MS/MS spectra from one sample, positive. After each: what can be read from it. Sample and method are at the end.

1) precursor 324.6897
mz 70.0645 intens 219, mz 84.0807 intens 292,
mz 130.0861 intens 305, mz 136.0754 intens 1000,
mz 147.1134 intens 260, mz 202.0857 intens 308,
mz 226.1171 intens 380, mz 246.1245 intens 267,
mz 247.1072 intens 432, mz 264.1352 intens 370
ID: Fragments with one fitting formula: 84.0807 C5H10N+, 70.0645 C4H8N+. Commonly read as 84.0807 (lysine or pipecolate immonium), 70.0645 (proline immonium), though other structures fit. Retention 1.8 min.

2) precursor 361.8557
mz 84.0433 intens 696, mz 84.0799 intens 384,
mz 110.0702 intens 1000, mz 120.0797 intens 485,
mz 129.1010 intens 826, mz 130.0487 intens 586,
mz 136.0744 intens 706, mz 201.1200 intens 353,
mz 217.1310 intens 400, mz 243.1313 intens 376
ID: Fragments with one fitting formula: 130.0487 C5H8NO3+, 84.0799 C5H10N+. Commonly read as 84.0799 (lysine or pipecolate immonium), though other structures fit. Retention 2.7 min.

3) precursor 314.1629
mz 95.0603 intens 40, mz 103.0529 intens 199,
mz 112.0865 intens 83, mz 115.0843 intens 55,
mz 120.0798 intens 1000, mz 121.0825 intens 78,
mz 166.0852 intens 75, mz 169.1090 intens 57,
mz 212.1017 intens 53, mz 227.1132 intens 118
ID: Fragments with one fitting formula: 115.0843 C5H11N2O+. Retention 2.2 min.

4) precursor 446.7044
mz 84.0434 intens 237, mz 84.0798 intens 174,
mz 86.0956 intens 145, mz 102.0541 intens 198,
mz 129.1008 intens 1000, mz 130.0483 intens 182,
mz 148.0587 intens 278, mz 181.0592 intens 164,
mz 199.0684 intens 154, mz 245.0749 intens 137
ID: Fragments with one fitting formula: 102.0541 C4H8NO2+, 86.0956 C5H12N+, 84.0798 C5H10N+. Commonly read as 84.0798 (lysine or pipecolate immonium), though other structures fit. Retention 2.4 min.

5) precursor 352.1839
mz 86.0954 intens 473 [C5H12N+], mz 123.0423 intens 109 [C7H7O2+],
mz 136.0738 intens 1000 [C8H10NO+], mz 137.0771 intens 79,
mz 143.1160 intens 97 [C7H15N2O+], mz 147.0421 intens 79 [C9H7O2+],
mz 165.0528 intens 558 [C9H9O3+], mz 182.0791 intens 704 [C9H12NO3+],
mz 193.0951 intens 277 [C10H13N2O2+], mz 239.1004 intens 207 [C11H15N2O4+]
ID: Tentatively Leu-Gly-Tyr, CC(C)CC(N)C(=O)NCC(=O)NC(Cc1ccc(O)cc1)C(=O)O or a related isomer (C17H25N3O5, [M+H]+). Class: Polypeptides. Retention 2.5 min.
Possible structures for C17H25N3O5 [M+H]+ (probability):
- Leu-Gly-Tyr, CC(C)CC(N)C(=O)NCC(=O)NC(Cc1ccc(O)cc1)C(=O)O 0.51
- Ile-Gly-Tyr, CCC(C)C(N)C(=O)NCC(=O)NC(Cc1ccc(O)cc1)C(=O)O 0.07
- Gly-Leu-Tyr, CC(C)CC(NC(=O)CN)C(=O)NC(Cc1ccc(O)cc1)C(=O)O 0.04
- not listed 0.38

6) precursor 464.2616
mz 112.0865 intens 174 [C5H10N3+], mz 140.0812 intens 107 [C6H10N3O+],
mz 157.1082 intens 414, mz 180.1030 intens 135,
mz 231.1130 intens 111, mz 240.1466 intens 349 [C15H18N3+],
mz 290.1499 intens 134, mz 447.2359 intens 331,
mz 448.2383 intens 92, mz 464.2615 intens 1000 [C21H34N7O5+ (precursor)]
ID: Likely formula C21H33N7O5 ([M+H]+, ion C21H34N7O5+). Retention 1.8 min.

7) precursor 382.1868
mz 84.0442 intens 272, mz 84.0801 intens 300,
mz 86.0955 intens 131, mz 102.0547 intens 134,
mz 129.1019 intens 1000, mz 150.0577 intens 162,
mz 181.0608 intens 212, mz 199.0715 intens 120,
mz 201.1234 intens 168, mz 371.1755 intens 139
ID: Fragments with one fitting formula: 102.0547 C4H8NO2+, 86.0955 C5H12N+, 84.0801 C5H10N+, 84.0442 C4H6NO+. Commonly read as 84.0801 (lysine or pipecolate immonium), 84.0442 (glutamate or glutamine fragment), though other structures fit. Retention 2.0 min.

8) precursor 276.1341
mz 118.0641 intens 106 [C8H8N+], mz 130.0641 intens 68 [C9H8N+],
mz 132.0797 intens 100 [C9H10N+], mz 144.0804 intens 196 [C10H10N+],
mz 146.0592 intens 714 [C9H8NO+], mz 147.0625 intens 73,
mz 159.0909 intens 164 [C10H11N2+], mz 170.0602 intens 97,
mz 188.0703 intens 1000 [C11H10NO2+], mz 189.0737 intens 89
ID: [M+H]+ of C14H17N3O3; probably Alanyl-tryptophan, CC(N)C(=O)NC(Cc1c[nH]c2ccccc12)C(=O)O or a near isomer. Retention 1.8 min.
Possible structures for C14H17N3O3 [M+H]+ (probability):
- Alanyl-tryptophan, CC(N)C(=O)NC(Cc1c[nH]c2ccccc12)C(=O)O 0.71
- not listed 0.29

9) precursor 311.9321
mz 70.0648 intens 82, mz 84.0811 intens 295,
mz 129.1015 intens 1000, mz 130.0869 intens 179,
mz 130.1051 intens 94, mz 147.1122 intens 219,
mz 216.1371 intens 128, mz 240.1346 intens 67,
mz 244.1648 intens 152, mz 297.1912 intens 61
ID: Fragments with one fitting formula: 84.0811 C5H10N+, 70.0648 C4H8N+. Commonly read as 84.0811 (lysine or pipecolate immonium), though other structures fit. Retention 2.0 min.

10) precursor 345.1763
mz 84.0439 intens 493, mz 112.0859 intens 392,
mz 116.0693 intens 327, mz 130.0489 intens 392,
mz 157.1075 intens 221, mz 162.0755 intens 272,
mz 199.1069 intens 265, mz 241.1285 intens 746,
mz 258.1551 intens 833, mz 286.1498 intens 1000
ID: Fragments with one fitting formula: 130.0489 C5H8NO3+, 116.0693 C5H10NO2+, 84.0439 C4H6NO+. Commonly read as 84.0439 (glutamate or glutamine fragment), though other structures fit. Retention 2.2 min.

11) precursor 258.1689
mz 86.0963 intens 319 [C5H12N+], mz 110.0226 intens 163 [C5H4NO2+],
mz 113.1065 intens 249, mz 116.0694 intens 231 [C5H10NO2+],
mz 130.0963 intens 138, mz 141.1018 intens 351,
mz 156.1136 intens 90, mz 158.0920 intens 252,
mz 175.1185 intens 1000, mz 176.1193 intens 89
ID: Ion formula probably C13H24NO4+. This spectrum alone may not be enough to confirm it. Retention 2.1 min.
Possible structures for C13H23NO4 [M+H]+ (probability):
- 4-oxo-4-(2,2,6,6-tetramethylpiperidin-4-yl)oxybutanoic acid, CC1(C)CC(OC(=O)CCC(=O)O)CC(C)(C)N1 0.26
- not listed 0.74

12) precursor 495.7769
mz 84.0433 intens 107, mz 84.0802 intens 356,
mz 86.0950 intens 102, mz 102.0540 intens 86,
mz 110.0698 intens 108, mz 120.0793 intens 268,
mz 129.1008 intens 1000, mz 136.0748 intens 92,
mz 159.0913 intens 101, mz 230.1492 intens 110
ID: Fragments with one fitting formula: 102.0540 C4H8NO2+, 86.0950 C5H12N+, 84.0802 C5H10N+. Commonly read as 84.0802 (lysine or pipecolate immonium), though other structures fit. Retention 2.7 min.

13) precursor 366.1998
mz 86.0954 intens 776 [C5H12N+], mz 123.0425 intens 119 [C7H7O2+],
mz 136.0739 intens 837 [C8H10NO+], mz 147.0416 intens 79,
mz 157.1320 intens 397 [C8H17N2O+], mz 165.0530 intens 604 [C9H9O3+],
mz 182.0794 intens 1000 [C9H12NO3+], mz 185.1271 intens 94 [C9H17N2O2+],
mz 207.1111 intens 74 [C11H15N2O2+], mz 253.1157 intens 192 [C12H17N2O4+]
ID: Likely formula C18H27N3O5 ([M+H]+, ion C18H28N3O5+). Class: Polypeptides. Retention 2.6 min.
Possible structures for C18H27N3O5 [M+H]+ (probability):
- Ile-Ala-Tyr, CCC(C)C(N)C(=O)NC(C)C(=O)NC(Cc1ccc(O)cc1)C(=O)O 0.07
- Leu-Ala-Tyr, CC(C)CC(N)C(=O)NC(C)C(=O)NC(Cc1ccc(O)cc1)C(=O)O 0.06
- not listed 0.87

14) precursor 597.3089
mz 120.0791 intens 96, mz 276.1318 intens 71 [C14H18N3O3+],
mz 277.1162 intens 73, mz 287.1476 intens 259,
mz 294.1423 intens 44, mz 304.1741 intens 116,
mz 433.2161 intens 90, mz 450.2419 intens 225,
mz 451.2449 intens 57, mz 597.3088 intens 1000 [C29H41N8O6+ (precursor)]
ID: Likely formula C29H40N8O6 ([M+H]+, ion C29H41N8O6+). Class: Polypeptides. A better scan would help confirm this. Retention 2.7 min.
Possible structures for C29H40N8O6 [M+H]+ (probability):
- N=C(N)NCCCC(NC(=O)C(N)Cc1ccccc1)C(=O)NC(CCC(N)=O)C(=O)NC(Cc1ccccc1)C(=O)O (in silico) 0.19
- not listed 0.81

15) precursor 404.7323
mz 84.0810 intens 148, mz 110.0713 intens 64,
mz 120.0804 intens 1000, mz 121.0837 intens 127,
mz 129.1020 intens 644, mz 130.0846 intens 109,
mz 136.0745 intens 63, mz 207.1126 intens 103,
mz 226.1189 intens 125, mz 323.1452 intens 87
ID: Fragments with one fitting formula: 84.0810 C5H10N+. Retention 1.9 min.

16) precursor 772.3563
mz 185.0909 intens 30 [C8H13N2O3+], mz 227.1116 intens 116,
mz 244.1379 intens 76 [C9H18N5O3+], mz 366.1626 intens 132,
mz 367.1653 intens 29, mz 390.1733 intens 29,
mz 407.2011 intens 38, mz 529.2264 intens 27,
mz 609.2932 intens 76, mz 772.3554 intens 1000 [C35H50N9O11+ (precursor)]
ID: Likely formula C35H49N9O11 ([M+H]+, ion C35H50N9O11+). Retention 2.5 min.
Possible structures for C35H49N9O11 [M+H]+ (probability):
- N=C(N)NCCCC(NC(=O)C(N)CO)C(=O)NC(Cc1ccc(O)cc1)C(=O)N1CCCC1C(=O)NC(CO)C(=O)NC(Cc1ccc(O)cc1)C(=O)O (in silico) 0.22
- not listed 0.78

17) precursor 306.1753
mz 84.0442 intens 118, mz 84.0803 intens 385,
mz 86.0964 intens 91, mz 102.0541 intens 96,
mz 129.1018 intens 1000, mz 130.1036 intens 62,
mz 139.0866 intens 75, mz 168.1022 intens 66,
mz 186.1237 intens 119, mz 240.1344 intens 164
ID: Fragments with one fitting formula: 139.0866 C7H11N2O+, 102.0541 C4H8NO2+, 86.0964 C5H12N+, 84.0803 C5H10N+, 84.0442 C4H6NO+. Commonly read as 84.0803 (lysine or pipecolate immonium), though other structures fit. Retention 1.3 min.

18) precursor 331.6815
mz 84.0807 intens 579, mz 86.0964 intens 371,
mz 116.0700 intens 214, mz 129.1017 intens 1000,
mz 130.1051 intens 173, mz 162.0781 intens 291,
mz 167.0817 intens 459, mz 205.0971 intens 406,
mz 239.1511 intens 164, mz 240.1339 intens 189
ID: Fragments with one fitting formula: 116.0700 C5H10NO2+, 86.0964 C5H12N+, 84.0807 C5H10N+. Commonly read as 86.0964 (leucine or isoleucine immonium), 84.0807 (lysine or pipecolate immonium), though other structures fit. Retention 1.7 min.

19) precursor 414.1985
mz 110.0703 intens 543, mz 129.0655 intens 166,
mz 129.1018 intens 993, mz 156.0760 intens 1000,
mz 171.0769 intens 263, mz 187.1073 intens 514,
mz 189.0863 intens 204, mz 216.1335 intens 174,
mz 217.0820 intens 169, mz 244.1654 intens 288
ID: Formula candidates: C22H28N3O5+, score 0.42. Retention 2.1 min.

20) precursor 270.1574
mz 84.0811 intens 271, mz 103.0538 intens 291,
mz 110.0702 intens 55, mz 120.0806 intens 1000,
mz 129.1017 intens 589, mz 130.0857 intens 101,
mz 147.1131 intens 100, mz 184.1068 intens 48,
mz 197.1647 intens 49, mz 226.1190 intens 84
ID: Formula candidates: C16H20N3O+, score 0.53. If right, neutral C16H19N3O, [M+H]+. If C16H20N3O+: fragment formulas: 226.1190 C15H16NO+, 110.0702 C5H8N3+, 103.0538 C8H7+, 84.0811 C5H10N+. Retention 1.9 min.

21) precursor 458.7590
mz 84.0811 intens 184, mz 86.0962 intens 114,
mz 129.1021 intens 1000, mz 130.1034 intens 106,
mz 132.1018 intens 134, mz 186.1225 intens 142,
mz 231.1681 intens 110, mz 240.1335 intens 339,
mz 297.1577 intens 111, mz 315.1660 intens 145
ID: Fragments with one fitting formula: 132.1018 C6H14NO2+, 86.0962 C5H12N+, 84.0811 C5H10N+. Commonly read as 84.0811 (lysine or pipecolate immonium), though other structures fit. Retention 1.3 min.

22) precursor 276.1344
mz 118.0648 intens 79 [C8H8N+], mz 130.0643 intens 50 [C9H8N+],
mz 132.0804 intens 96 [C9H10N+], mz 144.0804 intens 153 [C10H10N+],
mz 146.0594 intens 611 [C9H8NO+], mz 159.0912 intens 147 [C10H11N2+],
mz 170.0593 intens 71 [C11H8NO+], mz 188.0703 intens 1000 [C11H10NO2+],
mz 189.0738 intens 91, mz 205.0976 intens 45
ID: [M+H]+ of C14H17N3O3; probably Alanyl-tryptophan, CC(N)C(=O)NC(Cc1c[nH]c2ccccc12)C(=O)O or a near isomer. Class: Carboxylic acids and derivatives. Retention 1.7 min.
Possible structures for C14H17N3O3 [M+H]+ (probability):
- Alanyl-tryptophan, CC(N)C(=O)NC(Cc1c[nH]c2ccccc12)C(=O)O 0.71
- not listed 0.29

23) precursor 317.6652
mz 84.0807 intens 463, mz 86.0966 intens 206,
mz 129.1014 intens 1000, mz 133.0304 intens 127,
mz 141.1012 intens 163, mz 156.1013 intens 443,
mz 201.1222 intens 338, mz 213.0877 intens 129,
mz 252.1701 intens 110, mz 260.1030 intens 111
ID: Fragments with one fitting formula: 86.0966 C5H12N+, 84.0807 C5H10N+. Commonly read as 86.0966 (leucine or isoleucine immonium), 84.0807 (lysine or pipecolate immonium), though other structures fit. Retention 1.4 min.

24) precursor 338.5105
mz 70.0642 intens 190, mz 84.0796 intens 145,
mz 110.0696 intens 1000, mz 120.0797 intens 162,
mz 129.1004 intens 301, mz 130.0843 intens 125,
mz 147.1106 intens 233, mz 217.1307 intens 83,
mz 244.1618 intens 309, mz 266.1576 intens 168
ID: Fragments with one fitting formula: 84.0796 C5H10N+, 70.0642 C4H8N+. Commonly read as 70.0642 (proline immonium), though other structures fit. Retention 2.5 min.

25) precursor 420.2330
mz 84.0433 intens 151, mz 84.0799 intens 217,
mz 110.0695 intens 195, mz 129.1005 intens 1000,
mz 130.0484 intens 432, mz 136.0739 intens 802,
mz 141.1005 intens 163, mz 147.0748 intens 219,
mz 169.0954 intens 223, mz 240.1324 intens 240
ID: Fragments with one fitting formula: 84.0799 C5H10N+. Commonly read as 84.0799 (lysine or pipecolate immonium), though other structures fit. Retention 2.4 min.

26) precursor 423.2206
mz 86.0954 intens 782 [C5H12N+], mz 131.1162 intens 1000 [C6H15N2O+],
mz 136.0739 intens 561 [C8H10NO+], mz 165.0527 intens 252 [C9H9O3+],
mz 182.0792 intens 636 [C9H12NO3+], mz 208.0947 intens 408 [C11H14NO3+],
mz 242.1475 intens 209 [C11H20N3O3+], mz 247.1054 intens 523 [C13H15N2O3+],
mz 292.1266 intens 988 [C14H18N3O4+], mz 293.1120 intens 519
ID: Tentatively Leu-Gln-Tyr, CC(C)CC(N)C(=O)NC(CCC(N)=O)C(=O)NC(Cc1ccc(O)cc1)C(=O)O or a related isomer (C20H30N4O6, [M+H]+). Retention 2.5 min.
Possible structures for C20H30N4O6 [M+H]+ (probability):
- Leu-Gln-Tyr, CC(C)CC(N)C(=O)NC(CCC(N)=O)C(=O)NC(Cc1ccc(O)cc1)C(=O)O 0.41
- Ile-Gln-Tyr, CCC(C)C(N)C(=O)NC(CCC(N)=O)C(=O)NC(Cc1ccc(O)cc1)C(=O)O 0.16
- not listed 0.43

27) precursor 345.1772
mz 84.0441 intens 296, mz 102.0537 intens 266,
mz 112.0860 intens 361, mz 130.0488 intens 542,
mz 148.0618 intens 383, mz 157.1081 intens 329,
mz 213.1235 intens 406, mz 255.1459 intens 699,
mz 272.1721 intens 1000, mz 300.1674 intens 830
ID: Fragments with one fitting formula: 130.0488 C5H8NO3+, 102.0537 C4H8NO2+, 84.0441 C4H6NO+. Commonly read as 84.0441 (glutamate or glutamine fragment), though other structures fit. Retention 1.3 min.

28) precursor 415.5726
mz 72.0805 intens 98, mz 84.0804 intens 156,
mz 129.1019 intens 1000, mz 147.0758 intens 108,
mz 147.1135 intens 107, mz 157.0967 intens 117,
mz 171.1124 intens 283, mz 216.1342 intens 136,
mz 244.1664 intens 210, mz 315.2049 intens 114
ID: Fragments with one fitting formula: 84.0804 C5H10N+, 72.0805 C4H10N+. Commonly read as 84.0804 (lysine or pipecolate immonium), though other structures fit. Retention 2.0 min.

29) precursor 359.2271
mz 83.0598 intens 83 [C4H7N2+], mz 84.0438 intens 123 [C4H6NO+],
mz 86.0957 intens 92 [C5H12N+], mz 132.0994 intens 109,
mz 138.0902 intens 350 [C8H12NO+], mz 155.1174 intens 227 [C8H15N2O+],
mz 182.1273 intens 704 [C9H16N3O+], mz 183.1120 intens 1000 [C9H15N2O2+],
mz 200.1386 intens 295 [C9H18N3O2+], mz 210.1229 intens 86 [C10H16N3O2+]
ID: Tentatively Gln-Val-Leu, CC(C)CC(NC(=O)C(NC(=O)C(N)CCC(N)=O)C(C)C)C(=O)O or a related isomer (C16H30N4O5, [M+H]+). Class: Carboxylic acids and derivatives. Retention 2.3 min.
Possible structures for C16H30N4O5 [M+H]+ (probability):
- Gln-Val-Leu, CC(C)CC(NC(=O)C(NC(=O)C(N)CCC(N)=O)C(C)C)C(=O)O 0.37
- Gln-Val-Ile, CCC(C)C(NC(=O)C(NC(=O)C(N)CCC(N)=O)C(C)C)C(=O)O 0.11
- not listed 0.52

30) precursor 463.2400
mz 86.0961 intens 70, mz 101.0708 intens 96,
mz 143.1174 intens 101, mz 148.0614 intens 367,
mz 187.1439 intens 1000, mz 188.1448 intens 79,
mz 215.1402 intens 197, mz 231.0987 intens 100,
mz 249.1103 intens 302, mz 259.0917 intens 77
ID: Fragments with one fitting formula: 101.0708 C4H9N2O+, 86.0961 C5H12N+. Formula candidates: C24H35N2O7+, score 0.24. Retention 1.9 min.

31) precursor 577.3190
mz 171.0765 intens 689, mz 173.0919 intens 671 [C7H13N2O3+],
mz 173.1280 intens 760 [C8H17N2O2+], mz 183.1125 intens 744 [C9H15N2O2+],
mz 189.1228 intens 989 [C8H17N2O3+], mz 201.1233 intens 1000 [C9H17N2O3+],
mz 242.1133 intens 742, mz 270.1452 intens 740 [C17H20NO2+],
mz 272.1247 intens 562 [C16H18NO3+], mz 371.1923 intens 674
ID: [M+H]+ of C24H44N6O10; probably CC(NC(=O)C(NC(=O)C(CO)NC(=O)C(NC(=O)C(N)C(C)C)C(C)O)C(C)O)C(=O)NC(C(=O)O)C(C)C or a near isomer. Class: Carboxylic acids and derivatives. Retention 1.3 min.
Possible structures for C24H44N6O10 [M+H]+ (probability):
- CC(NC(=O)C(NC(=O)C(CO)NC(=O)C(NC(=O)C(N)C(C)C)C(C)O)C(C)O)C(=O)NC(C(=O)O)C(C)C 0.71
- not listed 0.29

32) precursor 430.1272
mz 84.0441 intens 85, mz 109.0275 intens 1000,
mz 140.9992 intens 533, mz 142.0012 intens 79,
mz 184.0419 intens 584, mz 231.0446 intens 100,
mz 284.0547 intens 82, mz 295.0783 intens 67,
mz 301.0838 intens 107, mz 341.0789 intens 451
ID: Mass differences fit C5H7NO3 to 301.0838. Fragments with one fitting formula: 84.0441 C4H6NO+. Retention 2.1 min.

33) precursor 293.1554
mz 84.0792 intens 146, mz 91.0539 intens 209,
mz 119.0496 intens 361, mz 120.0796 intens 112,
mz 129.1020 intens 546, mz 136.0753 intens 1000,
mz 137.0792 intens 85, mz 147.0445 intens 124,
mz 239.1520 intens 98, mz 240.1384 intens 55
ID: Fragments with one fitting formula: 91.0539 C7H7+, 84.0792 C5H10N+. Commonly read as 91.0539 (benzyl or tropylium), though other structures fit. Retention 1.6 min.

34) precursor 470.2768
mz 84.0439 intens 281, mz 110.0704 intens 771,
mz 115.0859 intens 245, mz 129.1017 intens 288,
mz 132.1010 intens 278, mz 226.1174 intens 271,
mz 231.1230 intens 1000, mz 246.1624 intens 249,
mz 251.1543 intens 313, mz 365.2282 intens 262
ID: Fragments with one fitting formula: 115.0859 C5H11N2O+, 84.0439 C4H6NO+. Commonly read as 84.0439 (glutamate or glutamine fragment), though other structures fit. Retention 2.8 min.

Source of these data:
Organism: Mus musculus
Acquired on: impact
Method: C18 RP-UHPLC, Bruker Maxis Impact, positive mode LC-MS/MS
Tags: GNPS, Metabolomics, mus musculus
Accession: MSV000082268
